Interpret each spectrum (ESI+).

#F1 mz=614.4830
614.4807, 999 [C31H68NO10+ (precursor)]; 612.4631, 154; 598.4632, 94; 598.3455, 55; 597.4521, 357 [C31H65O10+ (loss of NH3)]; 597.3821, 47; 597.3481, 47; 596.4413, 59; 595.4360, 80; 416.2504, 73 [C17H38NO10+ (loss of C14H30)]; 415.2493, 94 [C18H39O10+ (loss of C13H29N)]; 389.3038, 80; 377.3263, 50 [C21H45O5+]; 337.1056, 57; 327.2025, 61; 319.2241, 222 [C20H31O3+]; 315.2823, 123; 313.2760, 59; 311.2021, 62; 277.1008, 49; 265.1579, 62 [C19H21O+]; 243.1579, 49 [C13H23O4+]; 222.1360, 57; 221.1351, 59 [C10H21O5+]; 181.1966, 47; 181.1056, 55 [C7H17O5+]; 177.1110, 62 [C8H17O4+]; 133.0837, 71 [C6H13O3+]
The ion is C31H68NO10+. Likely class: Organooxygen compounds. This scan alone may not settle the call. RT = 389 s

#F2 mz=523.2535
521.3373, 44; 520.3470, 27; 505.2381, 82 [C27H37O9+ (loss of H2O)]; 503.3315, 23; 403.2363, 37; 402.2144, 64; 401.2160, 134 [C20H33O8+ (loss of C7H6O2)]; 395.2046, 25; 384.2048, 22; 379.1995, 40; 378.1977, 133; 377.1940, 553 [C21H29O6+ (loss of C6H10O4)]; 330.1610, 25; 329.1566, 41 [C16H25O7+ (loss of C11H14O3)]; 273.1679, 30; 252.1496, 31; 202.1142, 67; 201.1106, 636 [C10H17O4+]; 195.0990, 26; 185.1277, 23; 179.0949, 29; 178.0932, 100; 177.0893, 999 [C11H13O2+]; 129.0549, 25; 123.0421, 46 [C7H7O2+]; 111.0425, 101 [C6H7O2+]; 105.0323, 280 [C7H5O+]; 101.0598, 85 [C5H9O2+]
Tentative composition C27H39O10+. RT = 344 s

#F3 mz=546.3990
546.3975, 974 [C29H56NO8+ (precursor)]; 531.3773, 115; 530.3740, 490; 529.3718, 999 [C29H53O8+ (loss of NH3)]; 493.3536, 122 [C29H49O6+ (loss of 2 H2O + NH3)]; 449.3438, 94 [C24H49O7+ (loss of C5H7NO)]; 423.3200, 87; 404.2281, 100 [C19H34NO8+ (loss of C10H22)]; 403.2328, 528 [C20H35O8+ (loss of C9H21N)]; 379.2929, 94; 337.2764, 134; 336.2957, 91; 335.2577, 94; 297.1666, 115 [C16H25O5+]; 291.2284, 281 [C19H31O2+]; 265.1673, 87; 247.2050, 128 [C17H27O+]; 221.1367, 137; 211.1318, 122 [C12H19O3+]; 210.1144, 106; 177.1080, 169; 167.1077, 87 [C10H15O2+]; 163.1115, 134 [C11H15O+]; 148.0901, 94; 133.0883, 115; 121.0651, 122 [C8H9O+]; 119.0433, 109; 107.0890, 87
C29H56NO8+; most likely C29H52O8 as [M+NH4]+. No structure assigned. This scan alone may not settle the call. RT = 387 s.
Candidates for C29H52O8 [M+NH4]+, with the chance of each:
  CCCCCCC(C)(C)c1ccc(OCCOCCOCCOCCOCCOCCOCCO)cc1 6%
  CCCCCCCCCc1ccc(OCCOCCOCCOCCOCCOCCOCCO)cc1 4%
  something else 90%

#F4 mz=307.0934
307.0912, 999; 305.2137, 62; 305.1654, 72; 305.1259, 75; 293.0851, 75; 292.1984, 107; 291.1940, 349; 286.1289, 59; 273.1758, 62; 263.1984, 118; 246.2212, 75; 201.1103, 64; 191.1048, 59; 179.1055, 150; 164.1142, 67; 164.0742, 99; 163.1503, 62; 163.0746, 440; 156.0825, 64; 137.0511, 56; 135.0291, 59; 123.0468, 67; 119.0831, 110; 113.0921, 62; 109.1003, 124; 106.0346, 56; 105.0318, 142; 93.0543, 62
Tentative composition C17H16NaO4+. RT = 348 s

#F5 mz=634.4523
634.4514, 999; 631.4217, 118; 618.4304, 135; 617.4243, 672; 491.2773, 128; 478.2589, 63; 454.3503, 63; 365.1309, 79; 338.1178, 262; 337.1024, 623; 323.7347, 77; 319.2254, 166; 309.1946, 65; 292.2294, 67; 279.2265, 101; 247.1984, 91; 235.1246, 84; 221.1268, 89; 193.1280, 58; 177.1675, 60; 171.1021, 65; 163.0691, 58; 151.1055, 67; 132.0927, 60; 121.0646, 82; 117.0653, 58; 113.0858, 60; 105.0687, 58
Tentative composition C33H64NO10+. This scan alone may not settle the call. RT = 385 s

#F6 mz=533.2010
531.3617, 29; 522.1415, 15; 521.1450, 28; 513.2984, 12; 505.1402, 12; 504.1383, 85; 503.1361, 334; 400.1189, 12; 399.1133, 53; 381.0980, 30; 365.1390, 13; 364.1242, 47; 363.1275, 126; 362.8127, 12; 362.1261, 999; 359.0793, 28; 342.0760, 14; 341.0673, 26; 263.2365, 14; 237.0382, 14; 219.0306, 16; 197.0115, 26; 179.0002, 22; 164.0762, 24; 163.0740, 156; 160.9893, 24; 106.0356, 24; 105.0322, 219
Tentatively C#CCN(Cc1cc2c(=O)[nH]c(C)nc2cc1C)c1ccc(C(=O)NC(CCc2nn[nH]n2)C(=O)O)c(F)c1 (C26H25FN8O4, [M+H]+). This scan alone may not settle the call. RT = 355 s.
Candidates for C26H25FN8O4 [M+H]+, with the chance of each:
  C#CCN(Cc1cc2c(=O)[nH]c(C)nc2cc1C)c1ccc(C(=O)NC(CCc2nn[nH]n2)C(=O)O)c(F)c1 67%
  something else 33%

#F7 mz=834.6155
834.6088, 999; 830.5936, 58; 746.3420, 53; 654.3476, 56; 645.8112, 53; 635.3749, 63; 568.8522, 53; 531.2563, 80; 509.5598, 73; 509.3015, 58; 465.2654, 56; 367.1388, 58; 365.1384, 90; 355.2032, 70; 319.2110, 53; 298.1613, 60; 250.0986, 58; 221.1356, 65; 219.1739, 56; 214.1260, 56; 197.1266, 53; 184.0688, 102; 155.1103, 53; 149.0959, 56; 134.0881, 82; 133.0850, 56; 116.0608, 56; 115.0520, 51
Tentative composition C41H88NO15+. This scan alone may not settle the call. RT = 388 s

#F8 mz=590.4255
590.4234, 999 [C31H60NO9+ (precursor)]; 575.3900, 68; 574.4035, 298; 573.3998, 438 [C31H57O9+ (loss of NH3)]; 529.3688, 117 [C29H53O8+ (loss of C2H7NO)]; 496.7610, 54; 485.3446, 68 [C27H49O7+ (loss of C4H11NO2)]; 448.2527, 50 [C21H38NO9+ (loss of C10H22)]; 447.2603, 117 [C22H39O9+ (loss of C9H21N)]; 379.2932, 56; 355.2296, 50 [C16H35O8+]; 335.2491, 147; 291.2295, 90 [C19H31O2+]; 265.1611, 68 [C12H25O6+]; 263.1784, 48 [C20H23+]; 247.2009, 64; 221.1337, 98 [C17H17+]; 211.1313, 58 [C12H19O3+]; 209.1169, 68 [C12H17O3+]; 189.1229, 50; 177.1112, 80; 171.0631, 50 [C8H11O4+]; 167.1089, 58; 149.1286, 90; 133.0838, 119; 121.0638, 80 [C8H9O+]; 115.0499, 48; 107.0479, 84 [C7H7O+]
C31H60NO9+; most likely C31H56O9 as [M+NH4]+. No structure assigned. This scan alone may not settle the call. RT = 386 s.
Candidates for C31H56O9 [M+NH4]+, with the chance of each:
  CCCCCCCCCc1ccc(OCCOCCOCCOCCOCCOCCOCCOCCO)cc1 47%
  CCCCCCC(C)(C)c1ccc(OCCOCCOCCOCCOCCOCCOCCOCCO)cc1 3%
  something else 50%

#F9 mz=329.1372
327.1551, 71; 296.2216, 97; 295.2265, 107; 293.2089, 138; 286.1022, 54; 281.1034, 64; 276.1950, 61; 261.1023, 59; 234.0406, 54; 225.1212, 64; 212.1003, 56; 209.1457, 59; 189.1066, 66; 176.9850, 51; 163.0745, 285 [C10H11O2+ (loss of C9H10O3)]; 159.1025, 56 [C8H15O3+ (loss of C11H6O2)]; 155.0980, 51; 152.0601, 54; 150.0662, 51; 149.0587, 999 [C9H9O2+ (loss of C10H12O3)]; 148.9601, 51; 139.1092, 51 [C9H15O+ (loss of C10H6O4)]; 131.0733, 56; 123.0799, 76 [C8H11O+]; 119.0463, 105; 111.1113, 51; 105.0320, 191 [C7H5O+]; 91.0562, 94
C19H21O5+; most likely C19H20O5 as [M+H]+. No structure assigned. RT = 341 s

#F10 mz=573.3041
557.2926, 68; 555.2919, 214 [C25H48O11P+ (loss of H2O)]; 539.3430, 75; 538.2846, 66; 537.3334, 134; 537.2787, 102 [C25H46O10P+ (loss of 2 H2O)]; 393.2376, 141 [C19H38O6P+ (loss of C6H12O6)]; 376.1456, 51; 366.1407, 53; 351.2512, 53; 338.1020, 53; 337.1052, 317; 335.0724, 102 [C9H20O11P+]; 317.0565, 62; 315.2806, 51; 314.2768, 368; 313.2715, 999 [C19H37O3+]; 278.2207, 49; 261.1082, 252; 261.0333, 64; 240.2388, 68; 239.2341, 75 [C16H31O+]; 227.1243, 97 [C12H19O4+]; 226.0288, 49; 155.0088, 51 [C3H8O5P+]; 143.1029, 77; 133.0977, 71; 98.9844, 71 [H4O4P+]
Probably LPI 16:0, C25H49O12P, as [M+H]+. RT = 352 s

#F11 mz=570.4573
570.4556, 999 [C29H64NO9+ (precursor)]; 568.8664, 109; 568.4413, 139; 568.3370, 60; 565.3864, 77; 560.8619, 56; 555.4410, 79; 554.4312, 234; 553.4298, 415 [C29H61O9+ (loss of NH3)]; 553.3226, 70; 552.4213, 68; 551.4116, 183; 509.4066, 68 [C27H57O8+ (loss of C2H7NO)]; 375.2450, 66; 371.2281, 145 [C16H35O9+ (loss of C13H29N)]; 357.2144, 79; 353.2242, 58; 309.1945, 79; 287.1803, 56; 271.2642, 103 [C17H35O2+]; 265.1642, 123 [C12H25O6+]; 229.0759, 60; 221.1366, 85 [C10H21O5+]; 179.1764, 56 [C13H23+]; 177.1118, 153 [C8H17O4+]; 144.0748, 54; 133.0844, 155 [C6H13O3+]; 111.0777, 54
C29H64NO9+; most likely C29H60O9 as [M+NH4]+. No structure assigned. Likely class: Organooxygen compounds. This scan alone may not settle the call. RT = 390 s.
Candidates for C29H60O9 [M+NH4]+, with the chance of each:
  CCCCCCCCCCCCCOCCOCCOCCOCCOCCOCCOCCOCCO 17%
  something else 83%

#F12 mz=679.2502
677.4106, 56; 659.3853, 51; 641.3226, 53; 621.3094, 39; 573.7470, 39; 491.3652, 40; 442.2204, 39; 441.2176, 39; 367.1512, 47; 366.1386, 190; 365.1336, 875; 363.2066, 45; 340.1166, 39; 339.1142, 76; 338.1058, 196; 337.1842, 40; 337.1040, 999; 335.1515, 39; 279.1534, 43; 275.1914, 39; 243.1580, 43; 221.1239, 72; 182.1105, 39; 150.1027, 39; 119.0844, 43 [C9H11+]; 110.1035, 45; 107.0458, 40 [C2H7N2O3+]; 93.0562, 39
Tentative composition C35H35N8O5S+. This scan alone may not settle the call. RT = 357 s.
Candidates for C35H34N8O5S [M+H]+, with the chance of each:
  [C-]#[N+]C(=Cc1cc2c(s1)-c1ccc(N(C)CCOC(=O)NCc3ccc(COc4nc(N)nc5nc[nH]c45)cc3)cc1C2(C)C)C(=O)OC 21%
  COC(=O)C(C#N)=Cc1cc2c(s1)-c1ccc(N(C)CCOC(=O)NCc3ccc(COc4nc(N)nc5nc[nH]c45)cc3)cc1C2(C)C 11%
  something else 68%

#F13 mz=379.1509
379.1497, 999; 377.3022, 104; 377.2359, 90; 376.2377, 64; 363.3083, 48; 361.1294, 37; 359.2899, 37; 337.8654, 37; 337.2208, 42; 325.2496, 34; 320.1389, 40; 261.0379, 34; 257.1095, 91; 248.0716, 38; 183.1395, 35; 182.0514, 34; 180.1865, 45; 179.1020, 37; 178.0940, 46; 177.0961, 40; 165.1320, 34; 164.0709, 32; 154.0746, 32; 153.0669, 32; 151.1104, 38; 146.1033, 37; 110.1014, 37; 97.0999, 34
Tentative composition C21H24NaO5+. Another ion of the same compound would help confirm this. RT = 384 s

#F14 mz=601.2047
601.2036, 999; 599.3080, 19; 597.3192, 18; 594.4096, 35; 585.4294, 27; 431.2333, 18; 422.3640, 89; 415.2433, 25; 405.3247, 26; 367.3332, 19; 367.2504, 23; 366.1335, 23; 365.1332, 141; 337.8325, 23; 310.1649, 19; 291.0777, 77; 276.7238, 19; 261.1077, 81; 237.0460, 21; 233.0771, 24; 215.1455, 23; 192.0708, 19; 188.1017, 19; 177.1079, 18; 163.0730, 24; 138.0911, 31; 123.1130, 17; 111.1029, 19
Tentative composition C32H34NaO10+. Another ion of the same compound would help confirm this. RT = 385 s

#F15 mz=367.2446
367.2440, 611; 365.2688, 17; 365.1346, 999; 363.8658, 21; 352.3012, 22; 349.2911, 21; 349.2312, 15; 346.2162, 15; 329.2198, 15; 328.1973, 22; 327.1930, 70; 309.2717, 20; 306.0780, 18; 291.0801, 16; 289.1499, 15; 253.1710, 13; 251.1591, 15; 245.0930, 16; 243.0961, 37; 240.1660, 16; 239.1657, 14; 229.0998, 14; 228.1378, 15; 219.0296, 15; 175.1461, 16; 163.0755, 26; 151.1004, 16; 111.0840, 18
The ion is C19H36NaO5+. Another ion of the same compound would help confirm this. Much of the strong signal is not assigned to this ion. RT = 379 s

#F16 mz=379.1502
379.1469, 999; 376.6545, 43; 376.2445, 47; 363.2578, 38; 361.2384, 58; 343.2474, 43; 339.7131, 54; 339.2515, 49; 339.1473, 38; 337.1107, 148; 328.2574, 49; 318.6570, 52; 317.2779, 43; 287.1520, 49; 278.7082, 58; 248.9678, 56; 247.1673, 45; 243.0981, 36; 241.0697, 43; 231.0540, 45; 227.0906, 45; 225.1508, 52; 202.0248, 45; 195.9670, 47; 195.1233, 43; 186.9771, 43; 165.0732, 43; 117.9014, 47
Tentative composition C21H24NaO5+. Another ion of the same compound would help confirm this. RT = 381 s

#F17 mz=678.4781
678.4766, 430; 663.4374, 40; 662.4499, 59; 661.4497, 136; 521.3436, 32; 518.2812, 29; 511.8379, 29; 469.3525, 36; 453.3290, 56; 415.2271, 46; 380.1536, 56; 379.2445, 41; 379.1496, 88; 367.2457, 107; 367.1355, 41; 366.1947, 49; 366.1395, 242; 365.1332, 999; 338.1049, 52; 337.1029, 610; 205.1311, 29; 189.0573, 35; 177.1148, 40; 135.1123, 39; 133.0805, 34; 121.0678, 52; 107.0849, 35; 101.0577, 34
Tentative composition C35H68NO11+. This scan alone may not settle the call. RT = 385 s

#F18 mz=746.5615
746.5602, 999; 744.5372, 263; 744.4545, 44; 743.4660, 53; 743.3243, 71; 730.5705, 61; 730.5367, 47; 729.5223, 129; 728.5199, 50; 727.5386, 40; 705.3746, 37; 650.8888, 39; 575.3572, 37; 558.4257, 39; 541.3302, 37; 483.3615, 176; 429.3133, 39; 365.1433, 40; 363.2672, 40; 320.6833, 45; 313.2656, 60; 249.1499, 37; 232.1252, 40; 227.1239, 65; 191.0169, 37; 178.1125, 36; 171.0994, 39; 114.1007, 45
Tentative composition C37H80NO13+. This scan alone may not settle the call. RT = 388 s

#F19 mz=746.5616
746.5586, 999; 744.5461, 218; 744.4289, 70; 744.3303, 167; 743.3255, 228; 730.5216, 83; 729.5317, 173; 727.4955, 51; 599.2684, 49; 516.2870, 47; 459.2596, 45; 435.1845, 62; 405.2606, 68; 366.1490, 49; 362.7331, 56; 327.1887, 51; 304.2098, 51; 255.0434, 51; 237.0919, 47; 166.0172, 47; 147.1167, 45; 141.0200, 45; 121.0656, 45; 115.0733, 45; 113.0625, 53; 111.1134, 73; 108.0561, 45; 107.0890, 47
Tentative composition C37H80NO13+. This scan alone may not settle the call. RT = 387 s

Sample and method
Organism: Homo sapiens
MS platform: maXis
This injection: material: skin swab
Data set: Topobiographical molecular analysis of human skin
